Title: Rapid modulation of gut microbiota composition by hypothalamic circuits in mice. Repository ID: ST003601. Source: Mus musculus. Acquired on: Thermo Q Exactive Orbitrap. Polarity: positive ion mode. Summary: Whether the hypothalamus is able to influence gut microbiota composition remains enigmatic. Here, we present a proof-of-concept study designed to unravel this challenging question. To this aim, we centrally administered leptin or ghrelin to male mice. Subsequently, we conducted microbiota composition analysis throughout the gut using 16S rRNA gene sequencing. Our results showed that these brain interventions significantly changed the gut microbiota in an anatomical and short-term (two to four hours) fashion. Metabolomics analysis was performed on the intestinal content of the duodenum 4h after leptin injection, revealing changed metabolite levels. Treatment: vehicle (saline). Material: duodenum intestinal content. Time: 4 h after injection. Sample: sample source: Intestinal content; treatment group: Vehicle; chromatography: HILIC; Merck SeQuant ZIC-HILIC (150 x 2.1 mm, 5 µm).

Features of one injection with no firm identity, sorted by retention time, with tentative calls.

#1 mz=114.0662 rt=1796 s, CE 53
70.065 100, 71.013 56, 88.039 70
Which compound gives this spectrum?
Likely formula C4H7N3O ([M+H]+, ion C4H8N3O+). Some main peaks are unassigned, so the spectrum may be mixed.

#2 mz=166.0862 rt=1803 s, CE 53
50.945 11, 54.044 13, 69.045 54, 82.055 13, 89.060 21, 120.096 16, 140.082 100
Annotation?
Tentative composition C9H12NO2+.

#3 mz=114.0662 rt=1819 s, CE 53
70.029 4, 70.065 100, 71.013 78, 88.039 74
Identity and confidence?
Likely formula C4H7N3O ([M+H]+, ion C4H8N3O+). Some main peaks are unassigned, so the spectrum may be mixed.

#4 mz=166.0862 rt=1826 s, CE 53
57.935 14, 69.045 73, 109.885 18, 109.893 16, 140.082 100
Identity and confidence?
Tentative composition C9H12NO2+. Some main peaks are unassigned, so the spectrum may be mixed.

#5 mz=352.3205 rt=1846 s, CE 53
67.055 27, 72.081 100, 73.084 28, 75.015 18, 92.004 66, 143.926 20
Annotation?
Ion formula C22H42NO2+; adduct and structure open. A better scan would help confirm this. Some main peaks are unassigned, so the spectrum may be mixed.

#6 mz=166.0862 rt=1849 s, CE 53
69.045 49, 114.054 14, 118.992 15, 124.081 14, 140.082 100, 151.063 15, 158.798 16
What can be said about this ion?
Tentative composition C9H12NO2+.

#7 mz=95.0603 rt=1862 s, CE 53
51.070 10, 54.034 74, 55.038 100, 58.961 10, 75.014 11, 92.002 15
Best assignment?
Ion formula C5H7N2+; adduct and structure open. Some main peaks are unassigned, so the spectrum may be mixed.

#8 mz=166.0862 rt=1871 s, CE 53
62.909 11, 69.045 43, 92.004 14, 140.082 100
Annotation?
Tentative composition C9H12NO2+.

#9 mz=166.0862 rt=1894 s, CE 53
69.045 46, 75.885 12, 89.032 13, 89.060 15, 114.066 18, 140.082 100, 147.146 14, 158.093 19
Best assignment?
Tentative composition C9H12NO2+.

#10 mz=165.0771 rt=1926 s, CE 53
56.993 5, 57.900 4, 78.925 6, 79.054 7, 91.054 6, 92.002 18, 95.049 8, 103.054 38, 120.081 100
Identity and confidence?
Ion formula C7H9N4O+; adduct and structure open. A better scan would help confirm this. Some main peaks are unassigned, so the spectrum may be mixed.

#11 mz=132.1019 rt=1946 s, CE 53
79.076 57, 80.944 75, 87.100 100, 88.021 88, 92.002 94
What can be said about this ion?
Ion formula C6H14NO2+; adduct and structure open. Some main peaks are unassigned, so the spectrum may be mixed.

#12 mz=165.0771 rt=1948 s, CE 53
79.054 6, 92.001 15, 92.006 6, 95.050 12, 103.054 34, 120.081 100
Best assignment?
Ion formula C7H9N4O+; adduct and structure open. A better scan would help confirm this. Some main peaks are unassigned, so the spectrum may be mixed.

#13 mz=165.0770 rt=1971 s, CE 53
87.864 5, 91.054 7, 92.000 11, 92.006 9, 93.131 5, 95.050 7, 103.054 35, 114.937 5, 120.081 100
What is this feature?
Ion formula C7H9N4O+; adduct and structure open. A better scan would help confirm this. Some main peaks are unassigned, so the spectrum may be mixed.

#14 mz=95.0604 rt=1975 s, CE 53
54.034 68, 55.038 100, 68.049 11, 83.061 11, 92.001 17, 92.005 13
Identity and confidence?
Ion formula C5H7N2+; adduct and structure open. Some main peaks are unassigned, so the spectrum may be mixed.
